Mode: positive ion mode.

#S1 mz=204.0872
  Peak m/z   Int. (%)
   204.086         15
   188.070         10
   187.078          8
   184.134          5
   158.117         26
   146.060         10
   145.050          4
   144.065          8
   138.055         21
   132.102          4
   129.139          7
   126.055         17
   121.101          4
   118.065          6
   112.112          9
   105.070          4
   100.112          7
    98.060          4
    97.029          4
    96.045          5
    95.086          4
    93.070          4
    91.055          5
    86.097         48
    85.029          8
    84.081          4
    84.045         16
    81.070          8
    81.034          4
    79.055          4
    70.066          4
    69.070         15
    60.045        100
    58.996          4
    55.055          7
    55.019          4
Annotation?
Best ion formula, uncertain: C8H14NO5+. (p = 0.85). Retention time: 143 s.
Fragment ions: 204.086: precursor; 144.065: C6H10NO3+ (C2H4O2 lost); 138.055: C7H8NO2+ (CH6O3 lost); 126.055: C6H8NO2+ (C2H6O3 lost); 97.029: C5H5O2+; 96.045: C5H6NO+; 93.070: C7H9+; 91.055: C7H7+; 86.097: C5H12N+; 85.029: C4H5O2+; 84.045: C4H6NO+; 81.070: C6H9+; 81.034: C5H5O+; 69.070: C5H9+; 60.045: C2H6NO+; 55.055: C4H7+

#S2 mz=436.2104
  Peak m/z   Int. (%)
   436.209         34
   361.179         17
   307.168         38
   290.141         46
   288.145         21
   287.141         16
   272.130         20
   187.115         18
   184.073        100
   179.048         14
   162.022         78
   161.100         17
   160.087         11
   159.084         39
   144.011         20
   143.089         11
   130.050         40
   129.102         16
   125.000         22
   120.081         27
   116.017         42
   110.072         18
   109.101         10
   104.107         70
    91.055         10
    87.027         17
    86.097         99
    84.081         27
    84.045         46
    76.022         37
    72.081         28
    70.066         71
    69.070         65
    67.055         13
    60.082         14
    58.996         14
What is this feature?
Ranked ion formulas (unconfirmed): C18H34N3O7S+, score 0.20. Losses from the precursor: C2H5NO2 to 361.179, C5H7NO3 to 307.168. Low-mass fragments fit 130.050 C5H8NO3+, 120.081 C8H10N+, 109.101 C8H13+, 104.107 C5H14NO+, 91.055 C7H7+, 86.097 C5H12N+, 84.081 C5H10N+, 84.045 C4H6NO+, 72.081 C4H10N+, 70.066 C4H8N+, 69.070 C5H9+, 67.055 C5H7+, 60.082 C3H10N+. Often a marker: 120.081 (phenylalanine immonium), 104.107 (choline), 84.081 (lysine or pipecolate immonium); isomers are possible. Retention time: 143 s.

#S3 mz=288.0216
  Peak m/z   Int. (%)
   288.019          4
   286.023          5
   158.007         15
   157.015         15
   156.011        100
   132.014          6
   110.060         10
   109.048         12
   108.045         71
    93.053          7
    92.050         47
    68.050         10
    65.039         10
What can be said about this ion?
[M+H]+ of C10H10ClN3O3S; best candidate, uncertain: Cc1onc(NS(=O)(=O)c2ccc(N)cc2)c1Cl. A better scan would help confirm this. (p = 0.51). Retention time: 144 s.
Fragment ions: 288.019: precursor; 156.011: C6H6NO2S+; 110.060: C6H8NO+; 108.045: C6H6NO+; 92.050: C6H6N+; 68.050: C4H6N+; 65.039: C5H5+
Chance of each structure for C10H10ClN3O3S [M+H]+: Cc1onc(NS(=O)(=O)c2ccc(N)cc2)c1Cl, p=51%; not listed, p=49%

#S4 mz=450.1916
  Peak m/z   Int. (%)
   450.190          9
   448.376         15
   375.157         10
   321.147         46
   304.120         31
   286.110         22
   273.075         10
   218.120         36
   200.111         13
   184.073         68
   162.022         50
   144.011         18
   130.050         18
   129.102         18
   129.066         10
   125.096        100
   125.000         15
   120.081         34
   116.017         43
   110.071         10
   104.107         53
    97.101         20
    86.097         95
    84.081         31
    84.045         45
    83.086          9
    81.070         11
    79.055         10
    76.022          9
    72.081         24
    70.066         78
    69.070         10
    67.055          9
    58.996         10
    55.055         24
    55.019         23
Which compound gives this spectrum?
Low-mass fragments fit 130.050 C5H8NO3+, 129.066 C5H9N2O2+, 120.081 C8H10N+, 110.071 C5H8N3+, 104.107 C5H14NO+, 97.101 C7H13+, 86.097 C5H12N+, 84.081 C5H10N+, 84.045 C4H6NO+, 83.086 C6H11+, 81.070 C6H9+, 79.055 C6H7+, 72.081 C4H10N+, 70.066 C4H8N+, 69.070 C5H9+, 67.055 C5H7+, 55.055 C4H7+, 55.019 C3H3O+. Often a marker: 120.081 (phenylalanine immonium), 104.107 (choline), 84.081 (lysine or pipecolate immonium); isomers are possible. Retention time: 144 s.

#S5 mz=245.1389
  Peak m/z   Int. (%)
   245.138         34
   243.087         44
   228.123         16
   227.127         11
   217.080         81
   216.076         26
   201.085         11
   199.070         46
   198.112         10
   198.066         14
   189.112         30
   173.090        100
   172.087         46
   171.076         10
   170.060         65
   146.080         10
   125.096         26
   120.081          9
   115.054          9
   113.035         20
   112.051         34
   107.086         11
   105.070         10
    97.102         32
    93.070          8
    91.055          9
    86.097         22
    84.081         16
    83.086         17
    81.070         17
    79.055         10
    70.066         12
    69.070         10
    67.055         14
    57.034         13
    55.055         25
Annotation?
Losses from the precursor: C6H10O5 to 83.086. Low-mass fragments fit 172.087 C10H10N3+, 120.081 C8H10N+, 112.051 C4H6N3O+, 107.086 C8H11+, 97.102 C7H13+, 93.070 C7H9+, 86.097 C5H12N+, 84.081 C5H10N+, 83.086 C6H11+, 81.070 C6H9+, 79.055 C6H7+, 70.066 C4H8N+, 69.070 C5H9+, 67.055 C5H7+, 57.034 C3H5O+, 55.055 C4H7+. Often a marker: 86.097 (leucine or isoleucine immonium), 84.081 (lysine or pipecolate immonium); isomers are possible. Retention time: 144 s.

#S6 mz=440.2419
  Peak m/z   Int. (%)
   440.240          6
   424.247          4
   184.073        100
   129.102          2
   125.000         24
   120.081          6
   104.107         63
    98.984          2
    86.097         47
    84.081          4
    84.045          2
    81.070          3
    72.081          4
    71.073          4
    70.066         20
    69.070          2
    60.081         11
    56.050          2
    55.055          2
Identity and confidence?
Tentatively the lipid PC 11:0 (C19H38NO8P, [M+H]+). (p = 0.93). Retention time: 144 s.
Fragment ions: 440.240: precursor; 184.073: C5H15NO4P+; 125.000: C2H6O4P+; 120.081: C8H10N+; 104.107: C5H14NO+; 86.097: C5H12N+; 84.081: C5H10N+; 70.066: C4H8N+; 60.081: C3H10N+

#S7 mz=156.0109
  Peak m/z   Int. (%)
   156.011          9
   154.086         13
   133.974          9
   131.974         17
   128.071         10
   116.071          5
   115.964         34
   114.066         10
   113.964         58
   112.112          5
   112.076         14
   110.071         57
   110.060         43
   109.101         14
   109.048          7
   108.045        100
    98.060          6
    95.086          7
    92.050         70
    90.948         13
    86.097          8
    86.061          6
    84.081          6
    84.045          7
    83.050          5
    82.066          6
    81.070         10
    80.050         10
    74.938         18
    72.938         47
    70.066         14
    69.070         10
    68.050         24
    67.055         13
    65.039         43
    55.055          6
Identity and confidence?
C6H6NO2S+; most likely C6H5NO2S as [M+H]+. No structure assigned. Some main peaks are unassigned, so the spectrum may be mixed. Retention time: 145 s.

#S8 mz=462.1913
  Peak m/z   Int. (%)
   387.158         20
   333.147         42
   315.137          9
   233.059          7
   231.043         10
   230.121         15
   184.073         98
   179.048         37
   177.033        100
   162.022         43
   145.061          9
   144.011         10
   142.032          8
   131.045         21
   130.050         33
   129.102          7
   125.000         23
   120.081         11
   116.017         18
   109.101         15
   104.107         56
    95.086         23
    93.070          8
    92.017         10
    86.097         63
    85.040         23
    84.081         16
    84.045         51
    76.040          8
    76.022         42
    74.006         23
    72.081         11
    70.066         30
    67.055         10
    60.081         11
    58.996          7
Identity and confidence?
Ranked ion formulas (unconfirmed): C19H32N3O8S+, score 0.18. Low-mass fragments fit 145.061 C5H9N2O3+, 130.050 C5H8NO3+, 120.081 C8H10N+, 109.101 C8H13+, 104.107 C5H14NO+, 95.086 C7H11+, 93.070 C7H9+, 86.097 C5H12N+, 85.040 C3H5N2O+, 84.081 C5H10N+, 84.045 C4H6NO+, 76.040 C2H6NO2+, 72.081 C4H10N+, 70.066 C4H8N+, 67.055 C5H7+, 60.081 C3H10N+. Often a marker: 104.107 (choline), 84.081 (lysine or pipecolate immonium), 84.045 (glutamate or glutamine fragment); isomers are possible. Retention time: 145 s.

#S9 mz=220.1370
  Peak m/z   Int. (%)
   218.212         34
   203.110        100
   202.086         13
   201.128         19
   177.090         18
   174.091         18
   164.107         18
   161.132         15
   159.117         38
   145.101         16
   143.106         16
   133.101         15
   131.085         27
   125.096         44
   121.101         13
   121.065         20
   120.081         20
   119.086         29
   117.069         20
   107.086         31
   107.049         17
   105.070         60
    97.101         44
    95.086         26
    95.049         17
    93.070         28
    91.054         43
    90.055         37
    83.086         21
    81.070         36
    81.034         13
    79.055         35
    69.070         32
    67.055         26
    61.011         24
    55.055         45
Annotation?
Best ion formula, uncertain: C10H22NO2S+. The call may need more than this one scan. (p = 0.80). Retention time: 146 s.
Fragment ions: 203.110: C10H19O2S+ (NH3 lost); 143.106: C8H15O2+ (C2H7NS lost); 133.101: C10H13+ (H9NO2S lost); 125.096: C8H13O+ (C2H9NOS lost); 121.101: C9H13+ (CH9NO2S lost); 121.065: C8H9O+ (C2H13NOS lost); 120.081: C8H10N+; 119.086: C9H11+; 117.069: C9H9+; 107.086: C8H11+; 107.049: C7H7O+; 105.070: C8H9+; 97.101: C7H13+; 95.086: C7H11+; 95.049: C6H7O+; 93.070: C7H9+; 91.054: C7H7+; 90.055: C3H8NO2+; 83.086: C6H11+; 81.070: C6H9+; 81.034: C5H5O+; 79.055: C6H7+; 69.070: C5H9+; 67.055: C5H7+; 61.011: C2H5S+; 55.055: C4H7+

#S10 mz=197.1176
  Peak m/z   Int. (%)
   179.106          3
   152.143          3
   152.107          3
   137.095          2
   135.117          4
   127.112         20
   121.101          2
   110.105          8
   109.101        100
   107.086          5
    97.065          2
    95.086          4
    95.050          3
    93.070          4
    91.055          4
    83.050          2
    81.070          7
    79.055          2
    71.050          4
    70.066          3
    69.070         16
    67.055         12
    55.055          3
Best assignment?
Best ion formula, uncertain: C11H17O3+. A better scan would help confirm this. (p = 0.88). Retention time: 148 s.
Fragment ions: 135.117: C10H15+ (CH2O3 lost); 127.112: C8H15O+ (C3H2O2 lost); 109.101: C8H13+ (C3H4O3 lost); 107.086: C8H11+ (C3H6O3 lost); 95.086: C7H11+; 93.070: C7H9+; 91.055: C7H7+; 81.070: C6H9+; 71.050: C4H7O+; 69.070: C5H9+; 67.055: C5H7+

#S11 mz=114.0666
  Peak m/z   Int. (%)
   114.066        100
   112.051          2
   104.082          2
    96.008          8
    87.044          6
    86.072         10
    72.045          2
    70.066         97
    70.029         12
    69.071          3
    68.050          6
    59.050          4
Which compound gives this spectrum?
C4H8N3O+; most likely C4H7N3O as [M+H]+. No structure assigned. Retention time: 148 s.

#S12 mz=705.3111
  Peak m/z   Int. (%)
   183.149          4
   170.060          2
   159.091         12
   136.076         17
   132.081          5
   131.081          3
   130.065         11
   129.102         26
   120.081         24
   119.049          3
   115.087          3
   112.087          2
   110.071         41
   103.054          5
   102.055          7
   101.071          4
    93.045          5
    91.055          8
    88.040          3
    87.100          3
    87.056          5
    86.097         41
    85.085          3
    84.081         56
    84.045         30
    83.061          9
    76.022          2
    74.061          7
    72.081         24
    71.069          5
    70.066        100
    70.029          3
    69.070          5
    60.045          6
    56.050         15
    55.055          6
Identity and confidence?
Low-mass fragments fit 159.091 C10H11N2+, 132.081 C9H10N+, 130.065 C9H8N+, 120.081 C8H10N+, 110.071 C5H8N3+, 103.054 C8H7+, 102.055 C4H8NO2+, 93.045 C5H5N2+, 91.055 C7H7+, 86.097 C5H12N+, 84.081 C5H10N+, 84.045 C4H6NO+, 83.061 C4H7N2+, 74.061 C3H8NO+, 72.081 C4H10N+, 70.066 C4H8N+, 60.045 C2H6NO+, 56.050 C3H6N+, 55.055 C4H7+. Often a marker: 120.081 (phenylalanine immonium), 110.071 (histidine immonium), 86.097 (leucine or isoleucine immonium); isomers are possible. Retention time: 148 s.

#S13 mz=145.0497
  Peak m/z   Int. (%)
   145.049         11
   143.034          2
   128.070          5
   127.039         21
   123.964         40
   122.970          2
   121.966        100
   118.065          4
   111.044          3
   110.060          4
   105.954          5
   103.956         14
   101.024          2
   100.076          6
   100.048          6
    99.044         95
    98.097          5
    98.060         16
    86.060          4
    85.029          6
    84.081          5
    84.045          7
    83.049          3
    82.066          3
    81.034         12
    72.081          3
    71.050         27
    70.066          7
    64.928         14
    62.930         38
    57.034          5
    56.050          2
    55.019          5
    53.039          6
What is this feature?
Ion formula C6H9O4+; adduct and structure open. Some main peaks are unassigned, so the spectrum may be mixed. Retention time: 149 s.

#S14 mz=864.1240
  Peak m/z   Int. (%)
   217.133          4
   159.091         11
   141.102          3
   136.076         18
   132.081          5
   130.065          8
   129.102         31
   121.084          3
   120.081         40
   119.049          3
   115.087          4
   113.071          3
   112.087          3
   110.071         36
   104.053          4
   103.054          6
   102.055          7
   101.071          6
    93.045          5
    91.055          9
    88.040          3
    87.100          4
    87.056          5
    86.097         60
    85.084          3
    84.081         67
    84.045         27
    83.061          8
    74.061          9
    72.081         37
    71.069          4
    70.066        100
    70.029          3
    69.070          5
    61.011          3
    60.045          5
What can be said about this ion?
Low-mass fragments fit 159.091 C10H11N2+, 130.065 C9H8N+, 120.081 C8H10N+, 110.071 C5H8N3+, 103.054 C8H7+, 102.055 C4H8NO2+, 101.071 C4H9N2O+, 93.045 C5H5N2+, 91.055 C7H7+, 86.097 C5H12N+, 84.081 C5H10N+, 84.045 C4H6NO+, 83.061 C4H7N2+, 74.061 C3H8NO+, 72.081 C4H10N+, 70.066 C4H8N+, 69.070 C5H9+, 60.045 C2H6NO+. Often a marker: 120.081 (phenylalanine immonium), 110.071 (histidine immonium), 86.097 (leucine or isoleucine immonium); isomers are possible. Retention time: 150 s.

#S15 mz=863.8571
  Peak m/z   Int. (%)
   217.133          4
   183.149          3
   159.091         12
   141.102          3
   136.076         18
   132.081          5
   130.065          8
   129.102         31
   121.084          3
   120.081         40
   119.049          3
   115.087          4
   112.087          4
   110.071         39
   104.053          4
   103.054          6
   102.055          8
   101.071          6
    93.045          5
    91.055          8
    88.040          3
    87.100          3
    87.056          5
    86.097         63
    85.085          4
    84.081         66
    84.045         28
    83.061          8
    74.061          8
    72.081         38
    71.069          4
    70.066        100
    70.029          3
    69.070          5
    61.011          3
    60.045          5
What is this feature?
Low-mass fragments fit 159.091 C10H11N2+, 130.065 C9H8N+, 120.081 C8H10N+, 110.071 C5H8N3+, 103.054 C8H7+, 102.055 C4H8NO2+, 101.071 C4H9N2O+, 93.045 C5H5N2+, 91.055 C7H7+, 87.056 C3H7N2O+, 86.097 C5H12N+, 84.081 C5H10N+, 84.045 C4H6NO+, 83.061 C4H7N2+, 74.061 C3H8NO+, 72.081 C4H10N+, 70.066 C4H8N+, 69.070 C5H9+, 60.045 C2H6NO+. Often a marker: 120.081 (phenylalanine immonium), 110.071 (histidine immonium), 86.097 (leucine or isoleucine immonium); isomers are possible. Retention time: 150 s.

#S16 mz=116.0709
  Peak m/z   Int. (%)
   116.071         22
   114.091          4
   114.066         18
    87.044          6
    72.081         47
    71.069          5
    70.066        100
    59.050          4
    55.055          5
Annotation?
[M+H]+ of C5H9NO2; best candidate, uncertain: Proline, O=C(O)C1CCCN1. (p = 0.68). Retention time: 151 s.
Fragment ions: 116.071: precursor; 87.044: C4H7O2+ (CH3N lost); 72.081: C4H10N+ (CO2 lost); 70.066: C4H8N+ (CH2O2 lost); 55.055: C4H7+ (CH3NO2 lost)
Chance of each structure for C5H9NO2 [M+H]+: Proline, O=C(O)C1CCCN1, p=68%; 2-imino-3-methylbutanoic acid, CC(C)C(=N)C(=O)O, p=4%; 2-(prop-1-enylamino)acetic acid, CC=CNCC(=O)O, p=3%; not listed, p=25%

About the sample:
Organism: Mus musculus
Acquired on: Q Exactive Plus
Study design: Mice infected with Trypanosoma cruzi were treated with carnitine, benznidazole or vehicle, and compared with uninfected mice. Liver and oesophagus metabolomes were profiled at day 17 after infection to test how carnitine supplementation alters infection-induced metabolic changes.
Strain: C3H/HeJ
Treatment: infected, benznidazole
Material: liver
Health: acute Chagas disease
Time: 17 days after infection
Method: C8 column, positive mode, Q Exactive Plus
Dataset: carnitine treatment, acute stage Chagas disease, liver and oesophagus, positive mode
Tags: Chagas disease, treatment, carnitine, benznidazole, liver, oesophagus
